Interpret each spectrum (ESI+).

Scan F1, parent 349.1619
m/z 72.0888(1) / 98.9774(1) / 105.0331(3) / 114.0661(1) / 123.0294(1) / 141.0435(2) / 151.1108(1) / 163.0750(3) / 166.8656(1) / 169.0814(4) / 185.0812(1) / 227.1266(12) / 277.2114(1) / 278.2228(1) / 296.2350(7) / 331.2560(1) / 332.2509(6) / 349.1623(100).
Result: Tentative composition C17H26NaO6+. Observed at 59 s.

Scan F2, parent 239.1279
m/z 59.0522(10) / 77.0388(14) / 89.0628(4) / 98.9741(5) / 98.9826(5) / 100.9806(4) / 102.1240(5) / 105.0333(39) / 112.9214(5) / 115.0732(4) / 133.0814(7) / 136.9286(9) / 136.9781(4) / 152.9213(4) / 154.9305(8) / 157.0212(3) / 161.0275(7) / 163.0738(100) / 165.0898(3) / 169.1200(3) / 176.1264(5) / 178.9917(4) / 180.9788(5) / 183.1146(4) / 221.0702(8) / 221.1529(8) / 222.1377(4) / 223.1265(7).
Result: Tentative composition C13H19O4+. The call may need more than this one scan. Observed at 102 s.

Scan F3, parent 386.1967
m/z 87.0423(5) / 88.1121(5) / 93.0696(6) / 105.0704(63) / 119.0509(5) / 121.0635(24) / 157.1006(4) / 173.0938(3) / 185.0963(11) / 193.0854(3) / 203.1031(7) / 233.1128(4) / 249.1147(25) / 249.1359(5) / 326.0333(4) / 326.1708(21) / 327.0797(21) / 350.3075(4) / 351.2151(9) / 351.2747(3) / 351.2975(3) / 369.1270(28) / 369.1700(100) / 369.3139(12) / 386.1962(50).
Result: Tentative composition C22H28NO5+. Observed at 44 s.
Annotated peaks: 88.1121 = C5H14N+ | 93.0696 = C7H9+ | 105.0704 = C8H9+ | 185.0963 = C13H13O+ | 249.1147 = C17H15NO+• | 369.1700 = C22H25O5+ loss of NH3 | 386.1962 = precursor

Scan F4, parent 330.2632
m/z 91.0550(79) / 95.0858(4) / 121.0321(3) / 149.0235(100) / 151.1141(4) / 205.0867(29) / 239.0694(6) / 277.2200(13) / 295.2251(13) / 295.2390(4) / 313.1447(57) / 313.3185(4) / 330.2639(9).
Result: Losses from the precursor: H2O + NH3 to 295.2251. By mass alone: 91.0550 C7H7+. Possible markers: 91.0550 (benzyl or tropylium). Observed at 108 s.

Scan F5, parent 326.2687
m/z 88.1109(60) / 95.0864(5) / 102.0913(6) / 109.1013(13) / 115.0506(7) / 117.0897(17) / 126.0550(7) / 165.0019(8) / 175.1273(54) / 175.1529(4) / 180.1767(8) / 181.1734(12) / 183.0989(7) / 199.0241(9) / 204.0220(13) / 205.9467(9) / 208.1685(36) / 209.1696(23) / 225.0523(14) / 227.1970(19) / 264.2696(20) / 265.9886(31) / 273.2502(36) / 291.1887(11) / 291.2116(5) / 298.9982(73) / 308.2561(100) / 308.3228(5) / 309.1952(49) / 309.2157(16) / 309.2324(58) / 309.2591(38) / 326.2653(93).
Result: Composition C19H36NO3+; not identified further. A better scan would help confirm this. Observed at 142 s.

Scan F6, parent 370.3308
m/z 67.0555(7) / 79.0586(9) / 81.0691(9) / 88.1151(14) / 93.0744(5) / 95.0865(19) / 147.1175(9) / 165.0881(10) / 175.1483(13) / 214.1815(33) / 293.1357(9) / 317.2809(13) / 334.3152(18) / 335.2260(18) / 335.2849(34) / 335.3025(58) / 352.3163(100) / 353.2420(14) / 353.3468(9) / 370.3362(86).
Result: By mass alone: 147.1175 C11H15+, 95.0865 C7H11+, 81.0691 C6H9+. Observed at 82 s.

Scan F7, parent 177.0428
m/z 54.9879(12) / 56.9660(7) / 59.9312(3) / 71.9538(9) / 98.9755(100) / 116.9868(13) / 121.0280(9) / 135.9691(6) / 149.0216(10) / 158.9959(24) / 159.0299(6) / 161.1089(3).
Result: Reads as metal adduct ion. Observed at 97 s.

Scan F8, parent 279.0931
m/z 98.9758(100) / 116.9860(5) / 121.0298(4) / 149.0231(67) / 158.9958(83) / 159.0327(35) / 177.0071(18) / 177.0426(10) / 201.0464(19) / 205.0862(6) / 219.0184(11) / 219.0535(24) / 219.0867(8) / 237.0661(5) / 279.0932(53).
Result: Composition C18H16OP+; not identified further. Much of the strong signal is not assigned to this ion. Observed at 64 s.

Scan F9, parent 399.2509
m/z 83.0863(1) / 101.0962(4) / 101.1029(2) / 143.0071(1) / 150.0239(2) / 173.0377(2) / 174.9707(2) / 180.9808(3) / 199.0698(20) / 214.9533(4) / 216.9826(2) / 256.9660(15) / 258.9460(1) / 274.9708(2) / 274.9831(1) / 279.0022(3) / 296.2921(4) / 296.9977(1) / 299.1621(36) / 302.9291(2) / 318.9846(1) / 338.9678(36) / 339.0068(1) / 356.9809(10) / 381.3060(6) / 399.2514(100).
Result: Composition C18H40O7P+; not identified further. Observed at 90 s.

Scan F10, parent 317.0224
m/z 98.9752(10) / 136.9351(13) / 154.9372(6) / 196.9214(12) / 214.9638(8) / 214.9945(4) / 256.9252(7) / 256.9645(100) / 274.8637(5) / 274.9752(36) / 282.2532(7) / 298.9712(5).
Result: Reads as inorganic or metal-containing ion. Observed at 96 s.

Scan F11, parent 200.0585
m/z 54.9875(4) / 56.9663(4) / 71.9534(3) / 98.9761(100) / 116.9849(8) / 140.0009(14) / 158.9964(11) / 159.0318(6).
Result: Likely calcium adduct ion: CaC7H14NO3+. Observed at 144 s.

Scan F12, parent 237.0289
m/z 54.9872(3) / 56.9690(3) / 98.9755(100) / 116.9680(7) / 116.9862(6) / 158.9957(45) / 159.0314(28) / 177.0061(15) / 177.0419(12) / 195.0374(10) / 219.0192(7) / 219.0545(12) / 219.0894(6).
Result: Reads as metal adduct ion. Observed at 9 s.

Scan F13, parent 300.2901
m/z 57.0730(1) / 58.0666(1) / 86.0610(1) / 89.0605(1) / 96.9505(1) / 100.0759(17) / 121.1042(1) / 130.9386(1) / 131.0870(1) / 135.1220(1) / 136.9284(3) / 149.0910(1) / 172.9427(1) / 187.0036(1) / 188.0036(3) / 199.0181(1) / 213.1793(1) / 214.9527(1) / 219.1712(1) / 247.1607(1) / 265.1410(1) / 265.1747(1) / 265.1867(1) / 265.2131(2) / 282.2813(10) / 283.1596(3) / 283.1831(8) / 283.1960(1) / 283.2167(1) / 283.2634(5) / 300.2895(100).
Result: Ion C18H38NO2+, likely [M+H]+ of C18H37NO2; structure open. Observed at 96 s.

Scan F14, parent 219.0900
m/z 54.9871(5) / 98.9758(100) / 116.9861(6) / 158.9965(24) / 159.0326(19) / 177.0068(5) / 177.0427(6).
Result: Reads as metal adduct ion. Observed at 100 s.

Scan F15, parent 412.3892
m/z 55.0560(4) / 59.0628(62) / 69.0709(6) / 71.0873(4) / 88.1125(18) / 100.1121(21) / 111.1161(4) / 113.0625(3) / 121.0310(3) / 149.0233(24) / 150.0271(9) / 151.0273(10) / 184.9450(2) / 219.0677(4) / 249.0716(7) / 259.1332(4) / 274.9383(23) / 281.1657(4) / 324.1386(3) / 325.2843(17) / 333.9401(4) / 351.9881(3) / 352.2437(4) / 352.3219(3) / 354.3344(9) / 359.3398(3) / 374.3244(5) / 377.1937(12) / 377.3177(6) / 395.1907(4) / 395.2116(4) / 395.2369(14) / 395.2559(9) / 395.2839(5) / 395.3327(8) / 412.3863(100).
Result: By mass alone: 111.1161 C8H15+, 100.1121 C6H14N+, 88.1125 C5H14N+. Observed at 110 s.

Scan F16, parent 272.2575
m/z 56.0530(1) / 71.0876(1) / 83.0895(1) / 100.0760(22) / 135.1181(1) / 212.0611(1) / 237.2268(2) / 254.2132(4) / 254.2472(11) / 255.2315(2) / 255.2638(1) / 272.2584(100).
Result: Ranked ion formulas (unconfirmed): C16H34NO2+ 0.90. If right, neutral C16H33NO2, [M+H]+. If C16H34NO2+: main product ions: 255.2315 C16H31O2+, 254.2472 C16H32NO+, 100.0760 C5H10NO+. Losses from the precursor: H2O to 254.2472. Observed at 62 s.

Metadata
Run details: method: reversed phase LC-QTOF; run type: standard; material: lipid standards
Study: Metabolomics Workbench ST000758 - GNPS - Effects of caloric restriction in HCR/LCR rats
Keywords: Metabolomics Workbench, ST000758, MS analysis
MassIVE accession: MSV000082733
